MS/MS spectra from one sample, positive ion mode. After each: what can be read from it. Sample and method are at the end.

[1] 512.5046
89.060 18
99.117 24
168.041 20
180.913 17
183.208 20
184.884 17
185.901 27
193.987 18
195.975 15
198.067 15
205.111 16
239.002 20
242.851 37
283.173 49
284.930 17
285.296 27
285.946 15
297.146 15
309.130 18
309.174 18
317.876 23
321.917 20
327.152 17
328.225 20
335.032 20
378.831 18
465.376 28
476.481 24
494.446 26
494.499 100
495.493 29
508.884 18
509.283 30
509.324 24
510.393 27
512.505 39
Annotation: Tentative composition C32H66NO3+. Much of the strong signal is not assigned to this ion. Eluted at 9.4 min.

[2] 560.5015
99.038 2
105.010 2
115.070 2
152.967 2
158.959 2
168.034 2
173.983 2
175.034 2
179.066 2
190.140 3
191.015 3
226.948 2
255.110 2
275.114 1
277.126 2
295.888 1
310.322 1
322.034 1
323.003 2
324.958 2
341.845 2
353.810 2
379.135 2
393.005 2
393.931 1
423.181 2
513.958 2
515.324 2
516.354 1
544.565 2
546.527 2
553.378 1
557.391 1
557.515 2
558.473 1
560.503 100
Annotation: Tentative composition C36H66NO3+. This scan alone may not settle the call. Eluted at 9.7 min.

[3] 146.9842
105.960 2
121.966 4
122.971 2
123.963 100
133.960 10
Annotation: Reads as inorganic or metal-containing ion. Eluted at 9.7 min.

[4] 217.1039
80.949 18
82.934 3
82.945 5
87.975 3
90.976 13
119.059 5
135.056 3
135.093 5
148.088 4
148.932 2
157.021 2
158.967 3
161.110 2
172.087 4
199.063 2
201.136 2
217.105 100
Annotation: Reads as inorganic or metal-containing ion. This scan alone may not settle the call. Eluted at 9.7 min.

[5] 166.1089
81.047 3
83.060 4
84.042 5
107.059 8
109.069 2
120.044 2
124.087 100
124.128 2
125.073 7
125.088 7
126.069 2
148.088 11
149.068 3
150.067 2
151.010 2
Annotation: Tentative composition C7H12N5+. This scan alone may not settle the call. Eluted at 9.4 min.
Fragment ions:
- m/z 124.087 C6H10N3+ (loss of CH2N2)
- m/z 83.060 C4H7N2+ (loss of C3H5N3)
Chance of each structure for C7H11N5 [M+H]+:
- 2-(4,6-dimethylpyrimidin-2-yl)guanidine, Cc1cc(C)nc(N=C(N)N)n1 (0.12)
- 2-(2,6-dimethylpyrimidin-4-yl)guanidine, Cc1cc(N=C(N)N)nc(C)n1 (0.04)
- not listed (0.84)

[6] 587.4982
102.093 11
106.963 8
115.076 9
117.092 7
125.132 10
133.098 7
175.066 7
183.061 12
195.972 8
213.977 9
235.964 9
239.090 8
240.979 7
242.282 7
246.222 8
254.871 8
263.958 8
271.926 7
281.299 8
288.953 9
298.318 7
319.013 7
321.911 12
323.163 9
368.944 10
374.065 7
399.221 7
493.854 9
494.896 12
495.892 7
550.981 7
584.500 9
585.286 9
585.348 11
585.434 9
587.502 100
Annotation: Tentative composition C36H68NaO4+. Another ion of the same compound would help confirm this. Eluted at 9.7 min.

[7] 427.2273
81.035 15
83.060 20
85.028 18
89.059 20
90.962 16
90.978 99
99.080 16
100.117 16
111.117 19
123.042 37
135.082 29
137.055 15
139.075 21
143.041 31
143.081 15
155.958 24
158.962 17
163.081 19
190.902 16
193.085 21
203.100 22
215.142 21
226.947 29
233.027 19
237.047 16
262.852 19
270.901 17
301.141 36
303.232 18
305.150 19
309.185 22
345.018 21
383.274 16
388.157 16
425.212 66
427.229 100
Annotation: Low-mass fragments fit 111.117 C8H15+, 89.059 C4H9O2+. No formula scored well. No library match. Eluted at 9.5 min.

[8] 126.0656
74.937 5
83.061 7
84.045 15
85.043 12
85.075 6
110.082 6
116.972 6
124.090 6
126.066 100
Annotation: Tentative composition C5H8N3O+. Eluted at 9.5 min.

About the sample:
Sample origin: Homo sapiens
Acquired on: impact
Time: day 12
Method: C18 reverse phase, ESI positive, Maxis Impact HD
Material: feces
Extract: ethanol-water (9:1)
Clinical group: healthy
Study: Malawi Legume Study
